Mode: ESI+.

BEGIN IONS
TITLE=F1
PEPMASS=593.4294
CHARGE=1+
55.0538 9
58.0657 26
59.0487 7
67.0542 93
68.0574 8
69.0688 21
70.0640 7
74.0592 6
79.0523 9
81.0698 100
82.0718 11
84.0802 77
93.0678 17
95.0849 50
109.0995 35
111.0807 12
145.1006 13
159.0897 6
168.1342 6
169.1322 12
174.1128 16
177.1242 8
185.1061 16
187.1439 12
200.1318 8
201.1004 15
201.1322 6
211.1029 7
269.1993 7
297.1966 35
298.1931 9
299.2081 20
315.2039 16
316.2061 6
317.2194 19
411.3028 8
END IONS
Fragments with one fitting formula: 174.1128 C8H16NO3+, 145.1006 C11H13+, 111.0807 C7H11O+, 95.0849 C7H11+, 84.0802 C5H10N+, 81.0698 C6H9+, 74.0592 C3H8NO+, 69.0688 C5H9+, 67.0542 C5H7+, 59.0487 C3H7O+, 58.0657 C3H8N+, 55.0538 C4H7+. Commonly read as 84.0802 (lysine or pipecolate immonium), though other structures fit. Formula: undetermined. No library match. Eluted at 9.2 min.

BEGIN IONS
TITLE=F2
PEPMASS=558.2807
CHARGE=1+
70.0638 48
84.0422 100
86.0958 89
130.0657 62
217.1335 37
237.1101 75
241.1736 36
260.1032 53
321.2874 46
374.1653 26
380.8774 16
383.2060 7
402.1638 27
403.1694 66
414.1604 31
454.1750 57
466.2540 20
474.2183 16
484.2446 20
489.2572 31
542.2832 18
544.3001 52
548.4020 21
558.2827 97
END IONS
Fragments with one fitting formula: 130.0657 C9H8N+, 86.0958 C5H12N+. Commonly read as 130.0657 (indole methylene), 86.0958 (leucine or isoleucine immonium), though other structures fit. Formula: undetermined. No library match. Eluted at 9.2 min.

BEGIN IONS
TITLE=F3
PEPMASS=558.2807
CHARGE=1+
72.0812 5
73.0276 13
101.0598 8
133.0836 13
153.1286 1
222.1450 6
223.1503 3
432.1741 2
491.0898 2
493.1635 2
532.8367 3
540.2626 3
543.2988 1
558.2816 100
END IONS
Fragments with one fitting formula: 73.0276 C3H5O2+, 72.0812 C4H10N+. Formula: undetermined. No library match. Eluted at 9.2 min.

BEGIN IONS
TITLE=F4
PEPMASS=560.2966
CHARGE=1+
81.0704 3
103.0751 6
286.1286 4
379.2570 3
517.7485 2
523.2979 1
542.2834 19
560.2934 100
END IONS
Fragments with one fitting formula: 81.0704 C6H9+. Formula candidates: C29H42N3O8+ (score 0.38, explains 85%); C30H46N3O3S2+ (score 0.08, explains 85%). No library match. Eluted at 9.2 min.

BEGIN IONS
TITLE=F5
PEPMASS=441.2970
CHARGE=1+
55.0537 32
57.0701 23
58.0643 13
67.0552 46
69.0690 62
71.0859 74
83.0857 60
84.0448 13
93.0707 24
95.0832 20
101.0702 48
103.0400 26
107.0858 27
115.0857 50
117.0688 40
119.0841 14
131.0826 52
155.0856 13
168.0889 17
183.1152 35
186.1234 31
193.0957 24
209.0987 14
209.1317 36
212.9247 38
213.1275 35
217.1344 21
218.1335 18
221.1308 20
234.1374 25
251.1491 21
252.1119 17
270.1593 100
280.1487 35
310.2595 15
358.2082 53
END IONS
Fragments with one fitting formula: 155.0856 C12H11+, 115.0857 C5H11N2O+, 107.0858 C8H11+, 101.0702 C4H9N2O+, 93.0707 C7H9+, 84.0448 C4H6NO+, 83.0857 C6H11+, 71.0859 C5H11+, 69.0690 C5H9+, 67.0552 C5H7+, 58.0643 C3H8N+, 57.0701 C4H9+, 55.0537 C4H7+. Formula: undetermined. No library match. Eluted at 9.3 min.

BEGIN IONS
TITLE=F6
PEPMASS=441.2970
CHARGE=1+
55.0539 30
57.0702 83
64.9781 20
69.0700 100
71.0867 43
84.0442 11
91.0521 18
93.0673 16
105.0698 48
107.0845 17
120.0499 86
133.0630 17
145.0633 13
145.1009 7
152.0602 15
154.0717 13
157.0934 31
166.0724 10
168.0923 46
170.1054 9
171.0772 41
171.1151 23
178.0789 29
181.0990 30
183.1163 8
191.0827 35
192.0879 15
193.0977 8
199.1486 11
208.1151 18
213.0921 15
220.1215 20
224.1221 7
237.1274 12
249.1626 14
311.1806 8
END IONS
Best ion formula, uncertain: C26H42NaO4+. Estimated probability 0.54. Eluted at 9.3 min.
Peak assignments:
- 55.0539 C4H7+
- 57.0702 C4H9+
- 69.0700 C5H9+
- 105.0698 C8H9+
- 107.0845 C8H11+
- 133.0630 C7H10NaO+
- 145.1009 C11H13+
- 168.0923 C13H12+•
- 171.0772 C10H12NaO+
- 183.1163 C14H15+
- 199.1486 C15H19+
- 213.0921 C14H13O2+
- 237.1274 C17H17O+

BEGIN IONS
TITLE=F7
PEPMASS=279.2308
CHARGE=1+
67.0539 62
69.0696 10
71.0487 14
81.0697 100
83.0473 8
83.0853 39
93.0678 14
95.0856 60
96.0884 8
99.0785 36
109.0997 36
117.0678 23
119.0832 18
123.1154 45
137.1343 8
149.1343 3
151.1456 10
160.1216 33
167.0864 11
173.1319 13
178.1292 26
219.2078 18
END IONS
Ion formula C18H31O2+; adduct and structure open. Class: Fatty Acyls. This scan alone may not settle the call. Estimated probability 0.98. Eluted at 9.3 min.
Peak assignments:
- 67.0539 C5H7+
- 69.0696 C5H9+
- 71.0487 C4H7O+
- 81.0697 C6H9+
- 83.0853 C6H11+
- 95.0856 C7H11+

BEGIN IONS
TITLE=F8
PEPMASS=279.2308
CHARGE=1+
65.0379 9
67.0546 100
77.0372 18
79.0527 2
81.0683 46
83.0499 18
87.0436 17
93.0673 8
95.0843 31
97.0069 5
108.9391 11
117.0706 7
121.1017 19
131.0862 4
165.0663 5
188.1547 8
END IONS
Likely formula C18H30O2 ([M+H]+, ion C18H31O2+). Estimated probability 0.76. Eluted at 9.3 min.
Peak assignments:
- 65.0379 C5H5+
- 67.0546 C5H7+
- 83.0499 C5H7O+
- 87.0436 C4H7O2+
- 117.0706 C9H9+
- 121.1017 C9H13+

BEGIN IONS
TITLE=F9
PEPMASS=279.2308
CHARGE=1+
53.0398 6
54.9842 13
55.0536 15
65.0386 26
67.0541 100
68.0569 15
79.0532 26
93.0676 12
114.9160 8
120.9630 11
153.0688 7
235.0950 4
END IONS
Likely formula C18H30O2 ([M+H]+, ion C18H31O2+). Estimated probability 0.79. Eluted at 9.3 min.
Peak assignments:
- 55.0536 C4H7+
- 65.0386 C5H5+
- 67.0541 C5H7+
- 79.0532 C6H7+

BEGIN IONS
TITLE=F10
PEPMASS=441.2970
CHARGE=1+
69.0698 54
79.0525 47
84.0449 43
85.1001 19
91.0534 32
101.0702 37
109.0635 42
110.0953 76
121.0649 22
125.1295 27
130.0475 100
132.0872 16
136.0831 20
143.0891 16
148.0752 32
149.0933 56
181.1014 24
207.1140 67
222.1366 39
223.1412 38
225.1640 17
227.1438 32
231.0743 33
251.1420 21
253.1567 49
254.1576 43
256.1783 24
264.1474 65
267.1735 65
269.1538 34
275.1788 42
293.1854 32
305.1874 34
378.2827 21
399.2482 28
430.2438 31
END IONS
Losses from the precursor: C3H6 to 399.2482. Fragments with one fitting formula: 121.0649 C8H9O+, 101.0702 C4H9N2O+, 91.0534 C7H7+, 85.1001 C6H13+, 84.0449 C4H6NO+, 69.0698 C5H9+. Commonly read as 91.0534 (benzyl or tropylium), 84.0449 (glutamate or glutamine fragment), though other structures fit. Formula: undetermined. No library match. Eluted at 9.3 min.

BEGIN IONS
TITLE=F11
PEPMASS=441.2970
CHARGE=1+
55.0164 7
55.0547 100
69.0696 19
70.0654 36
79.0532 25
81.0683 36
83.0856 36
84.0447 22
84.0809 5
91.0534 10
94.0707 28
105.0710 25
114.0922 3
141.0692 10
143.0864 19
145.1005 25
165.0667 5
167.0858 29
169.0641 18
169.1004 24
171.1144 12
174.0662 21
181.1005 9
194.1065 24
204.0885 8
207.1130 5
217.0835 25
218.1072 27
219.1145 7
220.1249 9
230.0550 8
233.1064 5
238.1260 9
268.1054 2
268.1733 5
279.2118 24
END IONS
Fragments with one fitting formula: 169.1004 C13H13+, 145.1005 C11H13+, 141.0692 C11H9+, 91.0534 C7H7+, 84.0447 C4H6NO+, 83.0856 C6H11+, 70.0654 C4H8N+, 69.0696 C5H9+, 55.0547 C4H7+. Commonly read as 84.0447 (glutamate or glutamine fragment), 70.0654 (proline immonium), though other structures fit. Formula: undetermined. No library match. Eluted at 9.3 min.

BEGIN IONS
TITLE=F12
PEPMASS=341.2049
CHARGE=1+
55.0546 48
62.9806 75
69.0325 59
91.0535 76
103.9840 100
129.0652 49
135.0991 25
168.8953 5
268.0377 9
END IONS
Fragments with one fitting formula: 129.0652 C5H9N2O2+, 91.0535 C7H7+, 55.0546 C4H7+. Commonly read as 91.0535 (benzyl or tropylium), though other structures fit. Formula: undetermined. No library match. Eluted at 9.3 min.

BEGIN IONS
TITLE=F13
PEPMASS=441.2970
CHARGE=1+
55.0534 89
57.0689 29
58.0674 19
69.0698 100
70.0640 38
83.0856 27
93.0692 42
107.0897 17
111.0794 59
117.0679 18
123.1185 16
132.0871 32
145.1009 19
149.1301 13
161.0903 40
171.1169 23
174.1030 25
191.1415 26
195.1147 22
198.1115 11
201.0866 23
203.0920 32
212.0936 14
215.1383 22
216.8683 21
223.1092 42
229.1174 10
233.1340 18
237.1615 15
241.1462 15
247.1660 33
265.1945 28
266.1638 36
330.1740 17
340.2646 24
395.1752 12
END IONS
Fragments with one fitting formula: 171.1169 C13H15+, 145.1009 C11H13+, 93.0692 C7H9+, 83.0856 C6H11+, 70.0640 C4H8N+, 69.0698 C5H9+, 57.0689 C4H9+, 55.0534 C4H7+. Commonly read as 70.0640 (proline immonium), though other structures fit. Formula: undetermined. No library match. Eluted at 9.3 min.

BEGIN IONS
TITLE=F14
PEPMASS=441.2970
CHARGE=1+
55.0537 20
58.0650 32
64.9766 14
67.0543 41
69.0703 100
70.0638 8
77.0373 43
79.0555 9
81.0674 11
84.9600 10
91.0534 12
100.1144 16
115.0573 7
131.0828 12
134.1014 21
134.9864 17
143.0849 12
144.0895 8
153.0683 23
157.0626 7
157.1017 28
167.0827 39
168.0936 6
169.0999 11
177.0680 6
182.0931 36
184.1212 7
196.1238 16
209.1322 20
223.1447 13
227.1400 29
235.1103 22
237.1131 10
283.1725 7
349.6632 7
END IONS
Fragments with one fitting formula: 157.1017 C12H13+, 143.0849 C11H11+, 91.0534 C7H7+, 69.0703 C5H9+, 67.0543 C5H7+, 58.0650 C3H8N+, 55.0537 C4H7+. Formula: undetermined. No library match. Eluted at 9.3 min.

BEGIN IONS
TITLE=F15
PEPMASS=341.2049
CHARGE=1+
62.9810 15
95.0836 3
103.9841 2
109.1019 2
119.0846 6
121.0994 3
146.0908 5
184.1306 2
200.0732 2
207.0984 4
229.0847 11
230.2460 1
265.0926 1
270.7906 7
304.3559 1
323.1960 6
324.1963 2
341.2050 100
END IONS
Fragments with one fitting formula: 119.0846 C9H11+, 109.1019 C8H13+. Formula: undetermined. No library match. Eluted at 9.4 min.

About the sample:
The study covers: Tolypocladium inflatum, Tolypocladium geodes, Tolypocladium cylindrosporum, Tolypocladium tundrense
Instrument: 6545 Q-TOF LC/MS
Preparation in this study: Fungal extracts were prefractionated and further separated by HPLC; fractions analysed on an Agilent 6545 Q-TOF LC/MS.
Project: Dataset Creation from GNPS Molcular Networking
